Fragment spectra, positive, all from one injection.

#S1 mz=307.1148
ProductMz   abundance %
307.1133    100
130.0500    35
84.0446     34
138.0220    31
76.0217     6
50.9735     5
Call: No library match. Formula candidates: C12H23N2O3S2+, score 0.39. By mass alone: 130.0500 C5H8NO3+, 84.0446 C4H6NO+. Possible markers: 84.0446 (glutamate or glutamine fragment). RT = 58 s

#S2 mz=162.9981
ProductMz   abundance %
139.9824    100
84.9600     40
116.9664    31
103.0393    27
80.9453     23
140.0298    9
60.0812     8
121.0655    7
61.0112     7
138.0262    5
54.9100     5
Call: Likely inorganic or metal-containing ion. Estimated probability 0.80. RT = 61 s

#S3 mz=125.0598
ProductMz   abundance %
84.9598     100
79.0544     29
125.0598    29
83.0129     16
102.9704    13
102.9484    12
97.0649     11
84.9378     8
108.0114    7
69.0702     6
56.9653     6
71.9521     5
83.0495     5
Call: Ion formula probably C7H9O2+. The call may need more than this one scan. Much of the strong signal is not assigned to this ion. RT = 62 s

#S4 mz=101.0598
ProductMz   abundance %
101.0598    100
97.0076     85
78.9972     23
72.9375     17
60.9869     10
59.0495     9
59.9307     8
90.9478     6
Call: The ion is C5H9O2+. This scan alone may not settle the call. Much of the strong signal is not assigned to this ion. RT = 63 s

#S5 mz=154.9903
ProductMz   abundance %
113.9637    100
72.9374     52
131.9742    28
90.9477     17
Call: Likely inorganic or metal-containing ion. Estimated probability 0.80. RT = 66 s

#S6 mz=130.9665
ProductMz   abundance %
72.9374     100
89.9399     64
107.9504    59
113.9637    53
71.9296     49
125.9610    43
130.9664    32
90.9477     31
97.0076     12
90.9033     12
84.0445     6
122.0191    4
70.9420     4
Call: Likely inorganic or metal-containing ion. Estimated probability 0.80. RT = 69 s

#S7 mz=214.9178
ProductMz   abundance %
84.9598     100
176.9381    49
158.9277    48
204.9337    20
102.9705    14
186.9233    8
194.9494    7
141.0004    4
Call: Likely inorganic or metal-containing ion. Estimated probability 0.80. RT = 71 s

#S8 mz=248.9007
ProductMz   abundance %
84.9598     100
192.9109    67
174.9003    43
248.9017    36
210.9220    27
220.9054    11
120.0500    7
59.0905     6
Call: Likely inorganic or metal-containing ion. Estimated probability 0.80. RT = 72 s

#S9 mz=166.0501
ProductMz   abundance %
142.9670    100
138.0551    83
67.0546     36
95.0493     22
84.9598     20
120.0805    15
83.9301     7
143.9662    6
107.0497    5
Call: The ion is C8H8NO3+. This scan alone may not settle the call. Estimated probability 0.93. RT = 72 s.
Assigned peaks: m/z 67.0546 C5H7+ (loss of C3HNO3) | m/z 95.0493 C6H7O+ (loss of C2HNO2) | m/z 107.0497 C7H7O+ (loss of CHNO2) | m/z 138.0551 C7H8NO2+ (loss of CO)

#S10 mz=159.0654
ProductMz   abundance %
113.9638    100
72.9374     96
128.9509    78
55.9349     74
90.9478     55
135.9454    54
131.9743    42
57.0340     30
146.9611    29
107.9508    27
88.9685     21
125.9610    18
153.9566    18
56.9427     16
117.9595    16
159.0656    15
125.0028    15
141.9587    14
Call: Ion formula probably C7H11O4+. This scan alone may not settle the call. Much of the strong signal is not assigned to this ion. RT = 74 s

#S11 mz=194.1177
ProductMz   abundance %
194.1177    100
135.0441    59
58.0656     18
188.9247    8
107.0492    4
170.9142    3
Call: Tentatively (4-carboxyphenyl)methyl-trimethylazanium, C[N+](C)(C)Cc1ccc(C(=O)O)cc1 (C11H16NO2, [M]+). Estimated probability 0.57. RT = 75 s.
Chance of each structure for C11H16NO2 [M]+: 57% (4-carboxyphenyl)methyl-trimethylazanium, C[N+](C)(C)Cc1ccc(C(=O)O)cc1 | 6% (3-carboxyphenyl)methyl-trimethylazanium, C[N+](C)(C)Cc1cccc(C(=O)O)c1 | 37% none of these
Assigned peaks: m/z 58.0656 C3H8N+ | m/z 107.0492 C7H7O+ (loss of C4H9NO) | m/z 135.0441 C8H7O2+ (loss of C3H9N) | m/z 194.1177 C11H16NO2+ (precursor)

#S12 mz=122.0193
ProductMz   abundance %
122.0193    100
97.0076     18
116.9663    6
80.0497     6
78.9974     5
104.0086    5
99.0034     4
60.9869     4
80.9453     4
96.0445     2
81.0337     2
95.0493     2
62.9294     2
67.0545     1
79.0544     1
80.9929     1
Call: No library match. No formula scored well. Neutral losses: H2O to 104.0086. RT = 75 s

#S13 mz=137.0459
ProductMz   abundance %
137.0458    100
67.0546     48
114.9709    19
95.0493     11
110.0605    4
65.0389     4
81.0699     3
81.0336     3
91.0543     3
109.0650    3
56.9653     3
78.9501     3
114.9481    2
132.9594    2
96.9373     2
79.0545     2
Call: Ion formula probably C5H5N4O+. RT = 78 s

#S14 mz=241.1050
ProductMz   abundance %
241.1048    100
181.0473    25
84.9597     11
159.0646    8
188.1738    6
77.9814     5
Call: C10H18NaO5+; most likely C10H18O5 as [M+Na]+. No structure assigned. Estimated probability 0.75. RT = 89 s.
Chance of each structure for C10H18O5 [M+Na]+: 11% (2-acetyloxy-3-propan-2-yloxypropyl) acetate, CC(=O)OCC(COC(C)C)OC(C)=O | 89% none of these
Assigned peaks: m/z 159.0646 C7H11O4+ (loss of C3H7NaO) | m/z 181.0473 C7H10NaO4+ (loss of C3H8O) | m/z 241.1048 C10H18NaO5+ (precursor)

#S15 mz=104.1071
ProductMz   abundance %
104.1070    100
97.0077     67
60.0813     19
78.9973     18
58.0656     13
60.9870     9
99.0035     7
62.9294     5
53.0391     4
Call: The ion is C5H14NO+. RT = 91 s

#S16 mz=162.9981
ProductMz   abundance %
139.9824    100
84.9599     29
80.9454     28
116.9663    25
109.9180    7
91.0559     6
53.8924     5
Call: Likely inorganic or metal-containing ion. Estimated probability 0.80. RT = 91 s

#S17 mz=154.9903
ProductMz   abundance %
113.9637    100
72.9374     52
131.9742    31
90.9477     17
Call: Likely inorganic or metal-containing ion. Estimated probability 0.80. RT = 96 s

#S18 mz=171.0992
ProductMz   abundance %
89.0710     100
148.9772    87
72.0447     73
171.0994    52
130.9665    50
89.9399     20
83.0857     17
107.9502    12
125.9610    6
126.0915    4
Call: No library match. No formula scored well. RT = 98 s

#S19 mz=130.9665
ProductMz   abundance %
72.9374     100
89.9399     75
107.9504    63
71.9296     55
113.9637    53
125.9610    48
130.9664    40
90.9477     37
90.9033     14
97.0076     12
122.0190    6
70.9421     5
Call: Reads as iron adduct ion (FeC2H5NO2+). Estimated probability 0.97. RT = 99 s

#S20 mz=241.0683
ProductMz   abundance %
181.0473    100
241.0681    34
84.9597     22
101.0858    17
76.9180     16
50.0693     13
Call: [M+Na]+ of C9H14O6; a weak lead is triacetin, CC(=O)OCC(COC(C)=O)OC(C)=O or something close to it. Estimated probability 0.57. RT = 100 s.
Chance of each structure for C9H14O6 [M+Na]+: 44% triacetin, CC(=O)OCC(COC(C)=O)OC(C)=O | 56% none of these
Assigned peaks: m/z 181.0473 C7H10NaO4+ (loss of C2H4O2) | m/z 241.0681 C9H14NaO6+ (precursor)

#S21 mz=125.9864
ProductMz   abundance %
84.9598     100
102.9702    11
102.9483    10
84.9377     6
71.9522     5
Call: Likely inorganic or metal-containing ion. Estimated probability 0.80. RT = 103 s

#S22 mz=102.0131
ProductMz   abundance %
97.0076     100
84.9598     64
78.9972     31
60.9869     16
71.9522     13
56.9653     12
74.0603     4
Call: Likely inorganic or metal-containing ion. Estimated probability 0.80. RT = 103 s

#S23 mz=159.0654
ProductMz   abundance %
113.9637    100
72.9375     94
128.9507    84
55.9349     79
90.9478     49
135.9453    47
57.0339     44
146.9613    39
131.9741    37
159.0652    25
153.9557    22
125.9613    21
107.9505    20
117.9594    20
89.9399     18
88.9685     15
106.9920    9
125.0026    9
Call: Ion formula probably C7H11O4+. This scan alone may not settle the call. Much of the strong signal is not assigned to this ion. RT = 105 s

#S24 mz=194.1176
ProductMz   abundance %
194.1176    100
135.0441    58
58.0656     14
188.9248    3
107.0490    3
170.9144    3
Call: Tentatively (4-carboxyphenyl)methyl-trimethylazanium, C[N+](C)(C)Cc1ccc(C(=O)O)cc1 (C11H16NO2, [M]+). Estimated probability 0.58. RT = 105 s.
Chance of each structure for C11H16NO2 [M]+: 58% (4-carboxyphenyl)methyl-trimethylazanium, C[N+](C)(C)Cc1ccc(C(=O)O)cc1 | 6% (3-carboxyphenyl)methyl-trimethylazanium, C[N+](C)(C)Cc1cccc(C(=O)O)c1 | 36% none of these
Assigned peaks: m/z 58.0656 C3H8N+ | m/z 107.0490 C7H7O+ (loss of C4H9NO) | m/z 135.0441 C8H7O2+ (loss of C3H9N) | m/z 194.1176 C11H16NO2+ (precursor)

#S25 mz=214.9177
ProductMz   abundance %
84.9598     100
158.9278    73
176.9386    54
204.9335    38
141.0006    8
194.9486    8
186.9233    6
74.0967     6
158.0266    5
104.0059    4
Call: Likely inorganic or metal-containing ion. Estimated probability 0.80. RT = 105 s

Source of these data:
Organism or sample type: Mus musculus
Instrument: Q Exactive
Preparation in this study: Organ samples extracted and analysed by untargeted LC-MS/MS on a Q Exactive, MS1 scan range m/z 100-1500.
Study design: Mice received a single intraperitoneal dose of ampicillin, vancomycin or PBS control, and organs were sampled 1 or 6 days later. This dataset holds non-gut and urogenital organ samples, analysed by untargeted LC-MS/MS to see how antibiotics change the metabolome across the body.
Sex: female
Material: heart
Data set: ABX 3D Mouse Plates 22-28
